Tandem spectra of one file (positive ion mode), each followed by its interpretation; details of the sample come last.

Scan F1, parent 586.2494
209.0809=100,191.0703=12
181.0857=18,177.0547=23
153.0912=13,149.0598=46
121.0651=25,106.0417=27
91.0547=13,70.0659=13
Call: [M+NH4]+ of C27H36O13; a weak lead is Citrusin B, COc1cc(C(O)C(CO)Oc2c(OC)cc(C=CCO)cc2OC)ccc1OC1OC(CO)C(O)C(O)C1O or something close to it. Estimated probability 0.52. Collision energy 27.5.
Possible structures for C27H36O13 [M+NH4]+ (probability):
  Citrusin B, COc1cc(C(O)C(CO)Oc2c(OC)cc(C=CCO)cc2OC)ccc1OC1OC(CO)C(O)C(O)C1O, p=29%
  Guaiacylglycerol beta-sinapyl ether 7-O-glucoside, COc1cc(C(OC2OC(CO)C(O)C(O)C2O)C(CO)Oc2c(OC)cc(C=CCO)cc2OC)ccc1O, p=11%
  COc1cc(C(O)C(CO)Oc2c(OC)cc(C=CCOC3OC(CO)C(O)C(O)C3O)cc2OC)ccc1O, p=3%
  not listed, p=57%
Peak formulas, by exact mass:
  m/z 91.0547 C7H7+
  m/z 106.0417 C7H6O+•
  m/z 121.0651 C8H9O+
  m/z 149.0598 C9H9O2+
  m/z 153.0912 C9H13O2+
  m/z 177.0547 C10H9O3+
  m/z 181.0857 C10H13O3+
  m/z 191.0703 C11H11O3+
  m/z 209.0809 C11H13O4+

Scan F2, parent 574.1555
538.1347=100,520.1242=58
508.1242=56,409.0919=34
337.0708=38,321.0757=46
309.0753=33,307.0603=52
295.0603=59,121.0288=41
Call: Likely formula C27H27NO13 ([M+H]+, ion C27H28NO13+). Estimated probability 0.82. Collision energy 27.5.
Peak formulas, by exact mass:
  m/z 121.0288 C7H5O2+
  m/z 295.0603 C17H11O5+
  m/z 307.0603 C18H11O5+
  m/z 321.0757 C19H13O5+
  m/z 337.0708 C19H13O6+
  m/z 409.0919 C22H17O8+
  m/z 508.1242 C26H22NO10+ (CH6O3 lost)
  m/z 520.1242 C27H22NO10+ (3 H2O lost)
  m/z 538.1347 C27H24NO11+ (2 H2O lost)

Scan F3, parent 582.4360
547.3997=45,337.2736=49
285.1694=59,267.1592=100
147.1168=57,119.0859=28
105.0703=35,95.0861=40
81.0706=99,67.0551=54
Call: Tentative composition C33H60NO7+. Estimated probability 0.61. Collision energy 27.5.
Peak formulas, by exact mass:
  m/z 67.0551 C5H7+
  m/z 81.0706 C6H9+
  m/z 95.0861 C7H11+
  m/z 105.0703 C8H9+
  m/z 119.0859 C9H11+
  m/z 147.1168 C11H15+
  m/z 267.1592 C15H23O4+
  m/z 285.1694 C15H25O5+
  m/z 337.2736 C21H37O3+
  m/z 547.3997 C33H55O6+ (H2O + NH3 lost)

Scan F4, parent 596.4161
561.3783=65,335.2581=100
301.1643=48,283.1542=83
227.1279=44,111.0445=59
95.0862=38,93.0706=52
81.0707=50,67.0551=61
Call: Tentative composition C33H58NO8+. Collision energy 27.5.
Peak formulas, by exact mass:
  m/z 67.0551 C5H7+
  m/z 81.0707 C6H9+
  m/z 93.0706 C7H9+
  m/z 95.0862 C7H11+
  m/z 111.0445 C6H7O2+
  m/z 227.1279 C12H19O4+
  m/z 283.1542 C15H23O5+
  m/z 301.1643 C15H25O6+
  m/z 335.2581 C21H35O3+
  m/z 561.3783 C33H53O7+ (H2O + NH3 lost)

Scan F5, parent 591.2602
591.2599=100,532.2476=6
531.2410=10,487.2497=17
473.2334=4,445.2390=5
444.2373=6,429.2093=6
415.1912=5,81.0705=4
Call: Tentative composition C35H35N4O5+. Estimated probability 0.56. Collision energy 27.5.
Possible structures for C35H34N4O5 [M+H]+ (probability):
  C=CC1=C(C)C2=NC1=CC1=NC(=Cc3[nH]c(c(=C(O)CC(=O)OC)c3C)=CC3=NC(=C2)C(C)=C3CCC(=O)O)C(C=C)=C1C, p=7%
  C=Cc1c(C)c2cc3nc(c4c5nc(cc6[nH]c(cc1[nH]2)c(C)c6CC)C(C)=C5C(=O)OC(=O)C4)C1(CC1CC(=O)O)C3C, p=5%
  not listed, p=88%
Peak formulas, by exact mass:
  m/z 81.0705 C6H9+
  m/z 415.1912 C27H27O4+
  m/z 429.2093 C29H25N4+
  m/z 531.2410 C33H31N4O3+ (C2H4O2 lost)
  m/z 532.2476 C33H32N4O3+•
  m/z 591.2599 C35H35N4O5+ (precursor)

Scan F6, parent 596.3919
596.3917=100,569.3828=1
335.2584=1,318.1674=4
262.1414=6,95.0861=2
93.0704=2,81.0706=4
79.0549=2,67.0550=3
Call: Precursor loses HCN to 569.3828. Fragments with one fitting formula: 95.0861 C7H11+, 93.0704 C7H9+. Collision energy 27.5.

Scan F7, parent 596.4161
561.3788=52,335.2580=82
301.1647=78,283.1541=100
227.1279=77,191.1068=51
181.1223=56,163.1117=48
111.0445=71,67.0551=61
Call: Tentative composition C33H58NO8+. Collision energy 27.5.
Peak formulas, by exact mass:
  m/z 67.0551 C5H7+
  m/z 111.0445 C6H7O2+
  m/z 163.1117 C11H15O+
  m/z 181.1223 C11H17O2+
  m/z 191.1068 C12H15O2+
  m/z 227.1279 C12H19O4+
  m/z 283.1541 C15H23O5+
  m/z 301.1647 C15H25O6+
  m/z 335.2580 C21H35O3+
  m/z 561.3788 C33H53O7+ (H2O + NH3 lost)

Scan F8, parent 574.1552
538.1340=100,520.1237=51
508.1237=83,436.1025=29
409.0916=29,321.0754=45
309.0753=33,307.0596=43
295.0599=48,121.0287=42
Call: Likely formula C27H27NO13 ([M+H]+, ion C27H28NO13+). Estimated probability 0.82. Collision energy 27.5.
Peak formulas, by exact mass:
  m/z 121.0287 C7H5O2+
  m/z 295.0599 C17H11O5+
  m/z 321.0754 C19H13O5+
  m/z 409.0916 C22H17O8+
  m/z 436.1025 C23H18NO8+
  m/z 508.1237 C26H22NO10+ (CH6O3 lost)
  m/z 520.1237 C27H22NO10+ (3 H2O lost)
  m/z 538.1340 C27H24NO11+ (2 H2O lost)
